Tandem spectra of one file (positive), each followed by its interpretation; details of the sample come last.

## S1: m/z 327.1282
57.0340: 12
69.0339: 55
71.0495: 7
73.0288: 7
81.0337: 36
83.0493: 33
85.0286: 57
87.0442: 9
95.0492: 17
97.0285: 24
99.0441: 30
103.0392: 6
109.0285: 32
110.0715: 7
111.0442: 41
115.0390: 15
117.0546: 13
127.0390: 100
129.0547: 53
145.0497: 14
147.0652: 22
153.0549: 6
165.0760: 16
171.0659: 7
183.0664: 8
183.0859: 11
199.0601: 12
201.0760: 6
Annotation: The ion is C12H23O10+. Observed at 20 s.
Possible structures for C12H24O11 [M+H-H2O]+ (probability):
- maltitol, OCC(O)C(O)C(OC1OC(CO)C(O)C(O)C1O)C(O)CO, p=0.28
- alpha-Galf-(1->2)-Gal-OH, OCC(O)C(O)C(O)C(CO)OC1OC(C(O)CO)C(O)C1O, p=0.03
- something else, p=0.69
Peak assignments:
- m/z 57.0340 C3H5O+
- m/z 69.0339 C4H5O+
- m/z 71.0495 C4H7O+
- m/z 73.0288 C3H5O2+
- m/z 81.0337 C5H5O+
- m/z 83.0493 C5H7O+
- m/z 85.0286 C4H5O2+
- m/z 87.0442 C4H7O2+
- m/z 95.0492 C6H7O+
- m/z 97.0285 C5H5O2+
- m/z 99.0441 C5H7O2+
- m/z 103.0392 C4H7O3+
- m/z 109.0285 C6H5O2+
- m/z 111.0442 C6H7O2+
- m/z 115.0390 C5H7O3+
- m/z 117.0546 C5H9O3+
- m/z 127.0390 C6H7O3+
- m/z 129.0547 C6H9O3+ (loss of C6H14O7)
- m/z 145.0497 C6H9O4+ (loss of C6H14O6)
- m/z 147.0652 C6H11O4+ (loss of C6H12O6)
- m/z 153.0549 C8H9O3+ (loss of C4H14O7)
- m/z 165.0760 C6H13O5+ (loss of C6H10O5)
- m/z 171.0659 C8H11O4+ (loss of C4H12O6)
- m/z 183.0664 C9H11O4+ (loss of C3H12O6)
- m/z 183.0859 C6H15O6+ (loss of C6H8O4)
- m/z 199.0601 C9H11O5+ (loss of C3H12O5)
- m/z 201.0760 C9H13O5+ (loss of C3H10O5)

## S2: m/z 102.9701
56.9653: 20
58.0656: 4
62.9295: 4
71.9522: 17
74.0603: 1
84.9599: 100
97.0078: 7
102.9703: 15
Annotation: Likely inorganic or metal-containing ion. Observed at 11 s.

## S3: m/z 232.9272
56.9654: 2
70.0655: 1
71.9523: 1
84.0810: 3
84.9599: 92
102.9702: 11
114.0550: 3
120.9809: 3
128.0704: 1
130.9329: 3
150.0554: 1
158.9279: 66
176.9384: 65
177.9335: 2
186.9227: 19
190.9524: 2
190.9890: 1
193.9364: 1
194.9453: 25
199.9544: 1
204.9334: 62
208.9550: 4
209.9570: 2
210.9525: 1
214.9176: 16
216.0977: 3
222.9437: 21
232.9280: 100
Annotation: Likely inorganic or metal-containing ion. Observed at 13 s.

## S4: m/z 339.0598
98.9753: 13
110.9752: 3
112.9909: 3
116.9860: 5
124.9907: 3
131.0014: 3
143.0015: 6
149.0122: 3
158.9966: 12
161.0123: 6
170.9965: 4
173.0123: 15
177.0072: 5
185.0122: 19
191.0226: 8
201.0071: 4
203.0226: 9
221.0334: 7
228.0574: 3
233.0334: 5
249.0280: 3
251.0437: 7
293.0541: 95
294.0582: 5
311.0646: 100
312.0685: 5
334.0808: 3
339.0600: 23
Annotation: Likely metal adduct ion. Observed at 17 s.

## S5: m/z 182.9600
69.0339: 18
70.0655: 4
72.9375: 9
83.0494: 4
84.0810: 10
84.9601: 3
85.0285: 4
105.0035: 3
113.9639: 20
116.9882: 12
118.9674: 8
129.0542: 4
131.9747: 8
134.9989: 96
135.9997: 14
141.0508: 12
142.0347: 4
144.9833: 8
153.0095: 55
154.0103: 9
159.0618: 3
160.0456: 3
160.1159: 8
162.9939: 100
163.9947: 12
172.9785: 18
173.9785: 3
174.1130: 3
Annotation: Likely calcium adduct ion: CaC6H2NO2Na+. Observed at 13 s.

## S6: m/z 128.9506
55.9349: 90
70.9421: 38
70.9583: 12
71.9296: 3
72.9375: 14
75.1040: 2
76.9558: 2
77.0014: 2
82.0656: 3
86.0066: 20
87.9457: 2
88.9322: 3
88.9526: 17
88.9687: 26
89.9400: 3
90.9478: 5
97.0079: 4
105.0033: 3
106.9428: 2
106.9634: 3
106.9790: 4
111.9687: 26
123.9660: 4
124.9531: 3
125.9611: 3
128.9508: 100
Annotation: Likely inorganic or metal-containing ion. Observed at 11 s.

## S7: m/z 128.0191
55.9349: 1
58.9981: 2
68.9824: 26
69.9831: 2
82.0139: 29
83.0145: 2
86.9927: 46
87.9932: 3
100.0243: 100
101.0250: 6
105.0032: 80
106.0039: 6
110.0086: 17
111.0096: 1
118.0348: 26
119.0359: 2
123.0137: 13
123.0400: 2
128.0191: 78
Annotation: Likely magnesium adduct ion: MgC3H6NO3+. Observed at 12 s.

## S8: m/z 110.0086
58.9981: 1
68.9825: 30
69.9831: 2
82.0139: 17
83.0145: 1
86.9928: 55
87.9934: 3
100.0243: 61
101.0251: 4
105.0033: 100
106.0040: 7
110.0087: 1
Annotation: Likely magnesium adduct ion: MgC3H4NO2+. Observed at 12 s.

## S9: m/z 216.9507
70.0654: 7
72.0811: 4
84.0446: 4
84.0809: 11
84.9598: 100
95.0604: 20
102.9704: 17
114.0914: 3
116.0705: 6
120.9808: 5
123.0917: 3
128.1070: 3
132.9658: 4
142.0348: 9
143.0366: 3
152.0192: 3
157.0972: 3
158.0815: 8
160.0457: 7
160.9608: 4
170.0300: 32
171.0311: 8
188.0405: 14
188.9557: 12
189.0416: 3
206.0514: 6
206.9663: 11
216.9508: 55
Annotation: Likely inorganic or metal-containing ion. This scan alone may not settle the call. Observed at 14 s.

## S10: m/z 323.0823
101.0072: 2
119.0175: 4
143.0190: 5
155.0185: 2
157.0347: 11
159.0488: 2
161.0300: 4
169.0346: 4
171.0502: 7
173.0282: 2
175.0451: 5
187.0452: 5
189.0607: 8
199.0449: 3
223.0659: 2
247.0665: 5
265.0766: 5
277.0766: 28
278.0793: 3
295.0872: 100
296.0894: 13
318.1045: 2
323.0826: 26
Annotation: Neutral losses: CO to 295.0872, CH2O2 to 277.0766. Observed at 18 s.

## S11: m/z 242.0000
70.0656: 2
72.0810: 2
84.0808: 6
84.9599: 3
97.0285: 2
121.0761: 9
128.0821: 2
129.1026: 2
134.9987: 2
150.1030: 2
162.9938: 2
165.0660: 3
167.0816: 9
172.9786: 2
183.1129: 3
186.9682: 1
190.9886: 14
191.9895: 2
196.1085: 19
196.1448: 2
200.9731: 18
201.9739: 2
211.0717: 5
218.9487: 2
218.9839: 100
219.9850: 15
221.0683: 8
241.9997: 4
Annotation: Likely inorganic or metal-containing ion. This scan alone may not settle the call. Observed at 14 s.

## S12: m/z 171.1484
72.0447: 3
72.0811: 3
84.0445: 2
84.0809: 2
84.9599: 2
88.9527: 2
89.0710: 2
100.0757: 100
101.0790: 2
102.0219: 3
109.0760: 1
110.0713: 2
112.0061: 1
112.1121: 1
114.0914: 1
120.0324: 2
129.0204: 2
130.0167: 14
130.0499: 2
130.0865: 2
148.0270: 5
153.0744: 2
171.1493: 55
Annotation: The ion is C9H19N2O+. This scan alone may not settle the call. Observed at 13 s.
Peak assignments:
- m/z 100.0757 C5H10NO+ (loss of C4H9N)
- m/z 171.1493 C9H19N2O+ (precursor)

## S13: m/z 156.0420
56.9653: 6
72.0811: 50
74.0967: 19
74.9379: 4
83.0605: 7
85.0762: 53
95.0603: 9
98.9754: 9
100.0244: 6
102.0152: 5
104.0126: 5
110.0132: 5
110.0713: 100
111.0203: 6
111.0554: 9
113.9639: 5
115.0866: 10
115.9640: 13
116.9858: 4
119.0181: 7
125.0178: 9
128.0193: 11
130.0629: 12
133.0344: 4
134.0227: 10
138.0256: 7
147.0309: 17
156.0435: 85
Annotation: Likely inorganic or metal-containing ion. This scan alone may not settle the call. Observed at 14 s.

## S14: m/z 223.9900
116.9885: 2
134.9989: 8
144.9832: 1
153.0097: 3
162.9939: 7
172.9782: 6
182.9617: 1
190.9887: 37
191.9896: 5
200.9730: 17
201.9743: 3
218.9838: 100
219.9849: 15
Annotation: Likely metal adduct ion. Observed at 13 s.

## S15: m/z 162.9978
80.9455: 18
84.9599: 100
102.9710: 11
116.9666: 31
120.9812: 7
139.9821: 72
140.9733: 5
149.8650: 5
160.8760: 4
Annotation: Likely inorganic or metal-containing ion. This scan alone may not settle the call. Observed at 7 s.

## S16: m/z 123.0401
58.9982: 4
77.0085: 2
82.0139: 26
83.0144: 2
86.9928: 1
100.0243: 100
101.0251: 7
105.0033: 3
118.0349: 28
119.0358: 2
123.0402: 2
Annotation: Likely magnesium adduct ion: MgC4H7N2O+. Observed at 13 s.

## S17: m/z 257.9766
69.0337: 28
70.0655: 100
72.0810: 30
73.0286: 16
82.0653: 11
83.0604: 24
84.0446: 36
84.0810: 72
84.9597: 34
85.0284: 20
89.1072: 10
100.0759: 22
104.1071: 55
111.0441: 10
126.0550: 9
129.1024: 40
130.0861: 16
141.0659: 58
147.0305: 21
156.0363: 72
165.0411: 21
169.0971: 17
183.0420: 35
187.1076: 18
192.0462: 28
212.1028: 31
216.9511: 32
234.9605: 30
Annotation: Likely inorganic or metal-containing ion. This scan alone may not settle the call. Observed at 15 s.

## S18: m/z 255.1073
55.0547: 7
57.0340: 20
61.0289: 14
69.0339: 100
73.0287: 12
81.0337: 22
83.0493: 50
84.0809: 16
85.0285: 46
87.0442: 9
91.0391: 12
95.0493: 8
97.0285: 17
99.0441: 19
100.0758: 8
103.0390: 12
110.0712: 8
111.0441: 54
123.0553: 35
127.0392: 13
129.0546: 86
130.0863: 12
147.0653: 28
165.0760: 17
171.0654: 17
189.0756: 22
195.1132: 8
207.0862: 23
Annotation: By mass alone: 165.0760 C6H13O5+, 130.0863 C6H12NO2+, 123.0553 C6H7N2O+, 110.0712 C5H8N3+, 103.0390 C4H7O3+, 100.0758 C5H10NO+, 91.0391 C3H7O3+, 87.0442 C4H7O2+, 84.0809 C5H10N+, 73.0287 C3H5O2+, 69.0339 C4H5O+, 61.0289 C2H5O2+, 57.0340 C3H5O+, 55.0547 C4H7+. Observed at 16 s.

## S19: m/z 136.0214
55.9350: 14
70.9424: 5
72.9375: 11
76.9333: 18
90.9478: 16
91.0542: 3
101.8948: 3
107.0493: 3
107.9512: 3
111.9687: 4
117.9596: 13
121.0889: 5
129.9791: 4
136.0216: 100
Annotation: Likely inorganic or metal-containing ion. Observed at 9 s.

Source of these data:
Species: Rattus norvegicus
Mass spectrometer: Q Exactive
Preparation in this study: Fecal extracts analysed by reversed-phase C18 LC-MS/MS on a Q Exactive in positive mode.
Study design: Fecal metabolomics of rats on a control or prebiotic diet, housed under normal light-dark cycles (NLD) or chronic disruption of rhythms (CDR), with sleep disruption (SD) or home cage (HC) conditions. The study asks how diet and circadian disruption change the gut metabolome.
Setting: normal light-dark cycle
Material: feces
Treatment: prebiotic diet
Project: ONR Primary - Rat - fecal
Accession: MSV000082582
